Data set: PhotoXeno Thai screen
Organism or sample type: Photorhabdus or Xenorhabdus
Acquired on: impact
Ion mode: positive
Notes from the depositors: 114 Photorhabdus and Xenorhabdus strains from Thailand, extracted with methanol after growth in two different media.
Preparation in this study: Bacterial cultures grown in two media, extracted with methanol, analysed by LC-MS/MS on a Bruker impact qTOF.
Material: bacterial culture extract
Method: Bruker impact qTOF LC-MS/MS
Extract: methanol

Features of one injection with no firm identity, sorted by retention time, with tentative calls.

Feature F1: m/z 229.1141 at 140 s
96.079:35[C6H10N+] 113.033:47[C4H5N2O2+] 113.107:66[C6H13N2+] 116.070:16[C5H10NO2+] 125.071:11[C6H9N2O+] 141.101:100[C7H13N2O+ (loss of C3H4O3)] 144.044:24[C9H6NO+ (loss of CH11NO3)] 158.027:12 211.107:12[C10H15N2O3+ (loss of H2O)] 212.037:20
Annotation: Ion C10H17N2O4+, likely [M+H]+ of C10H16N2O4; structure open. A better scan would help confirm this.

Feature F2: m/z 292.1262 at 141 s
117.057:25 118.065:35[C8H8N+] 130.064:31[C9H8N+] 132.080:28[C9H10N+] 146.059:100[C9H8NO+] 156.080:48[C11H10N+] 158.061:22[C10H8NO+] 174.055:24[C10H8NO2+] 188.070:74[C11H10NO2+] 202.086:86[C12H12NO2+ (loss of C2H6N2O2)]
Annotation: Ion C14H18N3O4+, likely [M+H]+ of C14H17N3O4; structure open. Likely class: Carboxylic acids and derivatives. A better scan would help confirm this.

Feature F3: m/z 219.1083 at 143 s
117.056:93 118.064:74[C8H8N+] 128.061:25 129.069:54[C10H9+ (loss of C2H6N2O2)] 130.065:50[C9H8N+ (loss of C3H7NO2)] 132.080:27[C9H10N+ (loss of C3H5NO2)] 143.072:35 146.059:50[C9H8NO+ (loss of C3H7NO)] 156.080:100[C11H10N+ (loss of CH5NO2)] 158.096:25[C11H12N+ (loss of CH3NO2)]
Annotation: Ion C12H15N2O2+, likely [M+H]+ of C12H14N2O2; structure open.

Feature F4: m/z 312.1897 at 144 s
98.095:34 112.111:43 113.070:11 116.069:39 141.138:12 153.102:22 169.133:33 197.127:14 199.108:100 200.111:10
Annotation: Small ions: 141.138 C8H17N2+, 116.069 C5H10NO2+, 112.111 C7H14N+, 98.095 C6H12N+. Candidate ion formulas, none certain: C15H26N3O4+, score 0.39. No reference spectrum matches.

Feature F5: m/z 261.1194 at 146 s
96.043:5[C5H6NO+] 98.059:24[C5H8NO+] 107.048:100[C7H7O+] 108.051:8 113.070:12[C5H9N2O+] 119.048:14[C8H7O+] 136.075:74[C8H10NO+] 154.073:20 155.081:17[C7H11N2O2+] 261.123:7[C14H17N2O3+ (precursor)]
Annotation: Likely cyclo(tyrosyl-prolyl), O=C1NC(Cc2ccc(O)cc2)C(=O)N2CCCC12 or a close isomer (C14H16N2O3, [M+H]+). Likely class: Carboxylic acids and derivatives.
Ranked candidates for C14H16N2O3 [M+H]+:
cyclo(tyrosyl-prolyl), O=C1NC(Cc2ccc(O)cc2)C(=O)N2CCCC12 (0.87)
O=C1NC2CCCN(C2=O)C1Cc1ccc(O)cc1 (0.04)
none of these (0.09)

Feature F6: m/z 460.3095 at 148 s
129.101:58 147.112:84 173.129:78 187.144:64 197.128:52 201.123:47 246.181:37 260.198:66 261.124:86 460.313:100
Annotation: No formula scored well. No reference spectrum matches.

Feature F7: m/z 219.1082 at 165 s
117.056:97 118.064:74[C8H8N+] 129.069:63[C10H9+ (loss of C2H6N2O2)] 130.065:53[C9H8N+ (loss of C3H7NO2)] 132.080:27[C9H10N+ (loss of C3H5NO2)] 143.072:38 144.080:36[C10H10N+ (loss of C2H5NO2)] 146.059:47[C9H8NO+ (loss of C3H7NO)] 156.080:100[C11H10N+ (loss of CH5NO2)] 158.096:26[C11H12N+ (loss of CH3NO2)]
Annotation: Ion C12H15N2O2+, likely [M+H]+ of C12H14N2O2; structure open.

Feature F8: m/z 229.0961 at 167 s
98.059:5[C5H8NO+] 116.070:6[C5H10NO2+] 125.070:100[C6H9N2O+] 126.073:6 153.102:16[C8H13N2O+ (loss of C2H4OS)] 181.097:34[C9H13N2O2+ (loss of CH4S)] 182.100:5
Annotation: [M+H]+ of C10H16N2O2S; a weak lead is cyclo(methionylpropyl), CSCCC1NC(=O)C2CCCN2C1=O or something close to it.
Ranked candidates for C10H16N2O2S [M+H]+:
cyclo(methionylpropyl), CSCCC1NC(=O)C2CCCN2C1=O (0.55)
none of these (0.45)

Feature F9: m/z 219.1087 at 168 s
117.056:100 118.064:80[C8H8N+] 129.069:59[C10H9+ (loss of C2H6N2O2)] 130.065:54[C9H8N+ (loss of C3H7NO2)] 132.080:26[C9H10N+ (loss of C3H5NO2)] 143.072:35 144.080:34[C10H10N+ (loss of C2H5NO2)] 146.060:46[C9H8NO+ (loss of C3H7NO)] 156.080:97[C11H10N+ (loss of CH5NO2)] 158.096:26[C11H12N+ (loss of CH3NO2)]
Annotation: Ion C12H15N2O2+, likely [M+H]+ of C12H14N2O2; structure open.

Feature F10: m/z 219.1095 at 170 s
117.056:92 118.064:75[C8H8N+] 129.069:61[C10H9+ (loss of C2H6N2O2)] 130.065:49[C9H8N+ (loss of C3H7NO2)] 132.080:25[C9H10N+ (loss of C3H5NO2)] 143.072:38 144.080:32[C10H10N+ (loss of C2H5NO2)] 146.059:45[C9H8NO+ (loss of C3H7NO)] 156.080:100[C11H10N+ (loss of CH5NO2)] 158.096:25[C11H12N+ (loss of CH3NO2)]
Annotation: Ion C12H15N2O2+, likely [M+H]+ of C12H14N2O2; structure open.

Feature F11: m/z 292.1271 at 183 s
118.064:20[C8H8N+] 130.064:17[C9H8N+] 132.080:19[C9H10N+] 144.080:21[C10H10N+] 146.060:64[C9H8NO+] 159.092:16[C10H11N2+] 170.060:12[C11H8NO+] 174.055:12[C10H8NO2+] 188.070:100[C11H10NO2+] 189.074:11
Annotation: [M+H]+ of C14H17N3O4; a weak lead is NC(CO)C(=O)NC(Cc1c[nH]c2ccccc12)C(=O)O or something close to it.
Ranked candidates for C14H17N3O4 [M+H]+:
NC(CO)C(=O)NC(Cc1c[nH]c2ccccc12)C(=O)O (0.66)
none of these (0.34)

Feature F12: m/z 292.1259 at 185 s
115.050:9[C4H7N2O2+] 118.064:23[C8H8N+] 130.065:14[C9H8N+] 132.080:17[C9H10N+] 144.080:19[C10H10N+] 146.059:64[C9H8NO+] 159.091:16[C10H11N2+] 174.055:9[C10H8NO2+] 188.071:100[C11H10NO2+] 189.074:11
Annotation: [M+H]+ of C14H17N3O4; a weak lead is NC(CO)C(=O)NC(Cc1c[nH]c2ccccc12)C(=O)O or something close to it. Likely class: Carboxylic acids and derivatives.
Ranked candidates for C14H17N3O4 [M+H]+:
NC(CO)C(=O)NC(Cc1c[nH]c2ccccc12)C(=O)O (0.66)
none of these (0.34)

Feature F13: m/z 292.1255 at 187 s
118.064:25[C8H8N+] 130.064:16[C9H8N+] 132.080:12[C9H10N+] 144.080:19[C10H10N+] 146.059:63[C9H8NO+] 159.092:16[C10H11N2+] 170.061:12[C11H8NO+] 174.055:10[C10H8NO2+] 188.071:100[C11H10NO2+] 189.074:13
Annotation: [M+H]+ of C14H17N3O4; a weak lead is NC(CO)C(=O)NC(Cc1c[nH]c2ccccc12)C(=O)O or something close to it. Likely class: Carboxylic acids and derivatives.
Ranked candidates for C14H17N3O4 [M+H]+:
NC(CO)C(=O)NC(Cc1c[nH]c2ccccc12)C(=O)O (0.66)
none of these (0.34)

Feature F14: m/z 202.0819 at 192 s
115.053:19[C9H7+ (loss of C3H5NO2)] 117.056:100 118.064:63[C8H8N+ (loss of C4H4O2)] 128.062:25 129.069:55[C10H9+ (loss of C2H3NO2)] 130.064:44[C9H8N+ (loss of C3H4O2)] 143.074:22 146.061:29[C9H8NO+ (loss of C3H4O)] 156.081:57[C11H10N+ (loss of CH2O2)] 157.086:17
Annotation: Ion C12H12NO2+, likely [M+H]+ of C12H11NO2; structure open.

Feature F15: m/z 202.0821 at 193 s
117.056:100 118.064:77[C8H8N+ (loss of C4H4O2)] 128.061:48 129.069:75[C10H9+ (loss of C2H3NO2)] 130.065:50[C9H8N+ (loss of C3H4O2)] 143.073:54 146.059:29[C9H8NO+ (loss of C3H4O)] 154.064:20[C11H8N+ (loss of CH4O2)] 156.080:65[C11H10N+ (loss of CH2O2)] 157.086:26
Annotation: Ion C12H12NO2+, likely [M+H]+ of C12H11NO2; structure open.

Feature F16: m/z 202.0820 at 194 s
115.054:14[C9H7+ (loss of C3H5NO2)] 117.056:100 118.063:54[C8H8N+ (loss of C4H4O2)] 128.060:30 129.069:49[C10H9+ (loss of C2H3NO2)] 130.065:32[C9H8N+ (loss of C3H4O2)] 143.072:32 146.060:22[C9H8NO+ (loss of C3H4O)] 156.080:56[C11H10N+ (loss of CH2O2)] 157.088:14
Annotation: Ion C12H12NO2+, likely [M+H]+ of C12H11NO2; structure open.

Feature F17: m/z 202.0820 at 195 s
117.057:100 118.064:57[C8H8N+ (loss of C4H4O2)] 128.061:36 129.069:48[C10H9+ (loss of C2H3NO2)] 130.065:39[C9H8N+ (loss of C3H4O2)] 143.072:23 146.059:21[C9H8NO+ (loss of C3H4O)] 154.066:13[C11H8N+ (loss of CH4O2)] 156.080:67[C11H10N+ (loss of CH2O2)] 158.095:13[C11H12N+ (loss of CO2)]
Annotation: Ion C12H12NO2+, likely [M+H]+ of C12H11NO2; structure open.

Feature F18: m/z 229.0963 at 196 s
125.070:35[C6H9N2O+] 153.102:14[C8H13N2O+ (loss of C2H4OS)] 158.096:6 181.097:100[C9H13N2O2+ (loss of CH4S)] 182.100:10 212.037:4
Annotation: [M+H]+ of C10H16N2O2S; a weak lead is cyclo(methionylpropyl), CSCCC1NC(=O)C2CCCN2C1=O or something close to it.
Ranked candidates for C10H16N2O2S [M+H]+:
cyclo(methionylpropyl), CSCCC1NC(=O)C2CCCN2C1=O (0.59)
none of these (0.41)

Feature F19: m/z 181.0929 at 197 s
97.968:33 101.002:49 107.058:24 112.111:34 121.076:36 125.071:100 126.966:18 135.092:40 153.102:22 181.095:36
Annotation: Small ions: 112.111 C7H14N+. No formula scored well. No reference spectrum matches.

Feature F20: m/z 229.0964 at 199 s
125.070:35[C6H9N2O+] 153.102:14[C8H13N2O+ (loss of C2H4OS)] 158.096:7 181.097:100[C9H13N2O2+ (loss of CH4S)] 182.100:10 212.038:5 229.100:20[C10H17N2O2S+ (precursor)]
Annotation: [M+H]+ of C10H16N2O2S; a weak lead is cyclo(methionylpropyl), CSCCC1NC(=O)C2CCCN2C1=O or something close to it.
Ranked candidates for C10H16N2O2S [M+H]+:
cyclo(methionylpropyl), CSCCC1NC(=O)C2CCCN2C1=O (0.58)
none of these (0.42)

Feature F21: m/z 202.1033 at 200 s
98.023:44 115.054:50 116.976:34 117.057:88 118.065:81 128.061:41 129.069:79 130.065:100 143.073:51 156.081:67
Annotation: No formula scored well. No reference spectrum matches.

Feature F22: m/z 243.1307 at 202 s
101.069:11[C4H9N2O+] 102.054:17[C4H8NO2+] 105.068:14[C8H9+] 113.107:11[C6H13N2+] 120.079:15 129.065:82[C5H9N2O2+] 130.066:12 152.107:19[C9H14NO+ (loss of C2H5NO3)] 154.074:14 197.128:100[C10H17N2O2+ (loss of CH2O2)]
Annotation: Ion C11H19N2O4+, likely [M+H]+ of C11H18N2O4; structure open. A better scan would help confirm this.

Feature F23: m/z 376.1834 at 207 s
102.054:17[C4H8NO2+] 116.070:100[C5H10NO2+] 136.075:60[C8H10NO+] 167.082:21[C8H11N2O2+] 185.092:27[C8H13N2O3+] 233.096:12[C17H13O+] 233.129:68 234.131:12 261.123:14[C14H17N2O3+] 279.133:13[C14H19N2O4+ (loss of C5H7NO)]
Annotation: [M+H]+ of C19H25N3O5; a weak lead is Pro-Tyr-Pro, O=C(NC(Cc1ccc(O)cc1)C(=O)N1CCCC1C(=O)O)C1CCCN1 or something close to it.
Ranked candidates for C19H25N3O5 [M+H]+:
Pro-Tyr-Pro, O=C(NC(Cc1ccc(O)cc1)C(=O)N1CCCC1C(=O)O)C1CCCN1 (0.57)
Tyr-Pro-Pro, NC(Cc1ccc(O)cc1)C(=O)N1CCCC1C(=O)N1CCCC1C(=O)O (0.08)
none of these (0.35)

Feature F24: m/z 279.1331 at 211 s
103.020:26[C4H7OS+] 120.080:40 144.101:14[C7H14NO2+] 191.085:62[C7H15N2O2S+ (loss of C4H8O2)] 192.093:92 193.098:17 202.078:22 203.086:27[C8H15N2O2S+ (loss of C3H8O2)] 220.088:100 221.091:14
Annotation: Ion formula probably C11H23N2O4S+. The call may need more than this one scan.

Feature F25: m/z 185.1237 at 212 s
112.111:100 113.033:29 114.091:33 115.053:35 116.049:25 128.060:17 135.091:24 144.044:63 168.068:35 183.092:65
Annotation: Small ions: 112.111 C7H14N+. No formula scored well. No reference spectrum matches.

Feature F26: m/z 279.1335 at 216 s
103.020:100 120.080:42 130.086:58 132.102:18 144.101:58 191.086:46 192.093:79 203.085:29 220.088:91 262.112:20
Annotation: Candidate ion formulas, none certain: C11H23N2O4S+, score 0.32. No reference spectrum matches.

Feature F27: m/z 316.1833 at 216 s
102.054:4[C4H8NO2+] 116.070:100[C5H10NO2+] 117.072:6 128.106:11[C7H14NO+] 130.049:5[C5H8NO3+] 142.086:6[C7H12NO2+] 173.128:89[C8H17N2O2+] 174.132:7
Annotation: Ion C14H26N3O5+, likely [M+H]+ of C14H25N3O5; structure open.
Ranked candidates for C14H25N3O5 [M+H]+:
Thr-Val-Pro, CC(C)C(NC(=O)C(N)C(C)O)C(=O)N1CCCC1C(=O)O (0.13)
Ser-Ile-Pro, CCC(C)C(NC(=O)C(N)CO)C(=O)N1CCCC1C(=O)O (0.08)
Ser-Leu-Pro, CC(C)CC(NC(=O)C(N)CO)C(=O)N1CCCC1C(=O)O (0.04)
none of these (0.75)

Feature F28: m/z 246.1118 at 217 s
96.043:50[C5H6NO+] 103.054:45[C8H7+] 116.069:46[C5H10NO2+] 120.081:51 129.101:40 130.065:100[C9H8N+] 130.087:48 153.137:34 154.076:33 156.079:32[C11H10N+ (loss of C3H6O3)]
Annotation: Ion formula probably C14H16NO3+.

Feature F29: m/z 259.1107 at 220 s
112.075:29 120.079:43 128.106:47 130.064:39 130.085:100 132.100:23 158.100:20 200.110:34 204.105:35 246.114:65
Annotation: No formula scored well. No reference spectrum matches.

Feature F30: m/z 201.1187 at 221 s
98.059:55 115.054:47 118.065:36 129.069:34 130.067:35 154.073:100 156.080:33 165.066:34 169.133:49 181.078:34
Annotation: No formula scored well. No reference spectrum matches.

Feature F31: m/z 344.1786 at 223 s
116.070:100[C5H10NO2+] 117.074:6 141.102:7[C7H13N2O+] 156.101:20[C8H14NO2+] 183.113:5[C9H15N2O2+] 201.123:67[C9H17N2O3+] 202.127:6
Annotation: Ion C15H26N3O6+, likely [M+H]+ of C15H25N3O6; structure open.
Ranked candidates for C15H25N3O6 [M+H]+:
Asp-Ile-Pro, CCC(C)C(NC(=O)C(N)CC(=O)O)C(=O)N1CCCC1C(=O)O (0.28)
Asp-Leu-Pro, CC(C)CC(NC(=O)C(N)CC(=O)O)C(=O)N1CCCC1C(=O)O (0.05)
none of these (0.67)

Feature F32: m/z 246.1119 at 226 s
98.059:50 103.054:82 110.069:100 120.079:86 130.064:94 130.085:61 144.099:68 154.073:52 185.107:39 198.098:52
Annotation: Ion formula probably C14H16NO3+. A better scan would help confirm this. Much of the strong signal is not assigned to this ion.

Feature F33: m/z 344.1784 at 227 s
110.071:4[C5H8N3+] 116.070:100[C5H10NO2+] 117.073:5 141.102:8[C7H13N2O+] 156.101:21[C8H14NO2+] 181.133:5[C10H17N2O+] 183.113:5[C9H15N2O2+] 201.123:67[C9H17N2O3+] 202.126:5
Annotation: Ion C15H26N3O6+, likely [M+H]+ of C15H25N3O6; structure open.
Ranked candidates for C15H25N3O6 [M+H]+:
Asp-Ile-Pro, CCC(C)C(NC(=O)C(N)CC(=O)O)C(=O)N1CCCC1C(=O)O (0.28)
Asp-Leu-Pro, CC(C)CC(NC(=O)C(N)CC(=O)O)C(=O)N1CCCC1C(=O)O (0.05)
none of these (0.67)

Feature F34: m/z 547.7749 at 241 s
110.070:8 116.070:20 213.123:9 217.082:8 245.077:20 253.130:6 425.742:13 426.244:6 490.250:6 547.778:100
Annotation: Small ions: 116.070 C5H10NO2+. No formula scored well. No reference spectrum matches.
